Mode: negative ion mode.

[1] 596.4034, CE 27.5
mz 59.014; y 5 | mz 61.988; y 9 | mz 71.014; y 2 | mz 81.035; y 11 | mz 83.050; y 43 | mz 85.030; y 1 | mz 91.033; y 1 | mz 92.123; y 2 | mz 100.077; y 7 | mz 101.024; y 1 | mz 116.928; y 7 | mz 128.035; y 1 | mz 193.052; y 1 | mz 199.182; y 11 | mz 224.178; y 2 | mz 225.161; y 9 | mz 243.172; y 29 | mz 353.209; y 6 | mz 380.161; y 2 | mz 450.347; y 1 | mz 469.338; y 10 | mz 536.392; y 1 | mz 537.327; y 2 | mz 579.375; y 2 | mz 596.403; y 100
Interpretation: Low-mass fragments fit 100.077 C5H10NO-, 83.050 C5H7O-, 81.035 C5H5O-, 59.014 C2H3O2-.

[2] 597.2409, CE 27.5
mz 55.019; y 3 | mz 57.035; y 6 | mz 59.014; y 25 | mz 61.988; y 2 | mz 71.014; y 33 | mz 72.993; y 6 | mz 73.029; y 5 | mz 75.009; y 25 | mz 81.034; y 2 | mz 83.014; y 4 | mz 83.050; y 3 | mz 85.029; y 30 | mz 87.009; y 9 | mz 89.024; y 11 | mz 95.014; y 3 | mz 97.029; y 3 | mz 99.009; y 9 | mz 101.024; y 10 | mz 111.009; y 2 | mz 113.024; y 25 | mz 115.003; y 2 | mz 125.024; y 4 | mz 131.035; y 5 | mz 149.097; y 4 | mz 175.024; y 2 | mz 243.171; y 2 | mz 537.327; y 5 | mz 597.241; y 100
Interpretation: Tentative formulas, best first: C25H41O16- (97% of fragment height); C36H38O6P- (97% of fragment height). Under C25H41O16-: peaks explained: 175.024 C6H7O6-, 149.097 C10H13O-, 131.035 C5H7O4-, 125.024 C6H5O3-, 115.003 C4H3O4-, 113.024 C5H5O3-, 111.009 C5H3O3-, 101.024 C4H5O3-, 99.009 C4H3O3-, 97.029 C5H5O2-, 95.014 C5H3O2-, 89.024 C3H5O3-, 87.009 C3H3O3-, 85.029 C4H5O2-, 83.050 C5H7O-, 83.014 C4H3O2-, 81.034 C5H5O-, 75.009 C2H3O3-, 73.029 C3H5O2-, 72.993 C2HO3-, 71.014 C3H3O2-, 59.014 C2H3O2-, 57.035 C3H5O-, 55.019 C3H3O-.

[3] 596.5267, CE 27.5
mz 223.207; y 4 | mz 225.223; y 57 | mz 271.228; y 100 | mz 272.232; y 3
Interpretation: Tentative formulas, best first: C36H70NO5- (88% of fragment height). Under C36H70NO5-: fragment formulas: 271.228 C16H31O3-, 225.223 C15H29O-, 223.207 C15H27O-.

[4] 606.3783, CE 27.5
mz 59.014; y 20; annotation C2H3O2- | mz 78.959; y 21; annotation O3P- | mz 152.996; y 4 | mz 168.043; y 4; annotation C4H11NO4P- | mz 224.070; y 9; annotation C7H15NO5P- | mz 307.264; y 100; annotation C20H35O2- | mz 308.268; y 5 | mz 532.341; y 62; annotation C27H51NO7P- (C3H6O2 lost) | mz 533.345; y 4
Interpretation: Tentatively the lipid LPC 20:2 (C28H54NO7P, [M+CH3COO]-). Confidence 0.67.

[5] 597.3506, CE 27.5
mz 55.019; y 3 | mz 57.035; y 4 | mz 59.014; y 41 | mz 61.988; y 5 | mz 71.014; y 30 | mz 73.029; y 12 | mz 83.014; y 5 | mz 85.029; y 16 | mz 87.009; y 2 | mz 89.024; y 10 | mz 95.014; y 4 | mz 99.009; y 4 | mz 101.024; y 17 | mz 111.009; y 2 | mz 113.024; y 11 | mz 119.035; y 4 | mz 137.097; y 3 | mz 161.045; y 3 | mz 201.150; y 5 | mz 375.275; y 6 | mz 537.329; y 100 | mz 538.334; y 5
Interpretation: Tentative formulas, best first: C29H49N4O9- (96% of fragment height). The first would be C29H50N4O9 as [M-H]-. Under C29H49N4O9-: fragment formulas: 537.329 C27H45N4O7-, 201.150 C11H21O3-, 113.024 C5H5O3-, 101.024 C4H5O3-, 95.014 C5H3O2-, 89.024 C3H5O3-, 85.029 C4H5O2-, 83.014 C4H3O2-, 73.029 C3H5O2-, 71.014 C3H3O2-, 59.014 C2H3O2-. Mass differences fit C2H4O2 to 537.329.

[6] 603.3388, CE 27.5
mz 87.009; y 100; annotation C3H3O3- | mz 279.233; y 5; annotation C18H31O2-
Interpretation: Ion C30H51O12-, likely [M-H]- of C30H52O12; structure open. Confidence 0.73.
Ranked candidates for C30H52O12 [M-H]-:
- CCCCCC=CCC=CCCCCCCCC(=O)OCC1(OC2OC(CO)C(O)C(O)C2O)OC(CO)C(O)C1O, p=0.12
- CCCCCC=CCC=CCCCCCCCC(=O)OCC1OC(OC2(CO)OC(CO)C(O)C2O)C(O)C(O)C1O, p=0.11
- CCCCCC=CCC=CCCCCCCCC(=O)OCC1OC(CO)(OC2OC(CO)C(O)C(O)C2O)C(O)C1O, p=0.05
- CCCCCC=CCC=CCCCCCCCC(=O)OC1(C2(CO)OC(CO)C(O)C2O)OC(CO)C(O)C(O)C1O, p=0.05
- CCCCCC=CCC=CCCCCCCCC(=O)OCC1OC(OC2OC(CO)C(O)C(O)C2O)C(O)C(O)C1O, p=0.04
- other, p=0.63

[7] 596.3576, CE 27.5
mz 59.014; y 24; annotation C2H3O2- | mz 78.959; y 33; annotation O3P- | mz 152.996; y 5; annotation C3H6O5P- | mz 168.043; y 7; annotation C4H11NO4P- | mz 183.139; y 71; annotation C11H19O2- | mz 224.069; y 13; annotation C7H15NO5P- | mz 242.080; y 3 | mz 279.233; y 10; annotation C18H31O2- | mz 297.244; y 91; annotation C18H33O3- | mz 298.248; y 2 | mz 522.320; y 100; annotation C25H49NO8P- (C3H6O2 lost) | mz 523.324; y 3
Interpretation: Tentatively the lipid LPC 18:1;O (C26H52NO8P, [M+CH3COO]-). Confidence 0.57.

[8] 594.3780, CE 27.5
mz 59.014; y 18; annotation C2H3O2- | mz 78.959; y 17; annotation O3P- | mz 152.996; y 3 | mz 168.043; y 4; annotation C4H11NO4P- | mz 224.069; y 9; annotation C7H15NO5P- | mz 295.264; y 100; annotation C19H35O2- | mz 296.268; y 2 | mz 520.341; y 54; annotation C26H51NO7P- (C3H6O2 lost)
Interpretation: Tentatively the lipid LPC 19:1 (C27H54NO7P, [M+CH3COO]-). Confidence 0.57.

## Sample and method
Species named by the depositors: Triticum aestivum
Instrument: Q Exactive
Data set: Reference metabolome of Triticum aestivum, several tissues, redundant spectra removed
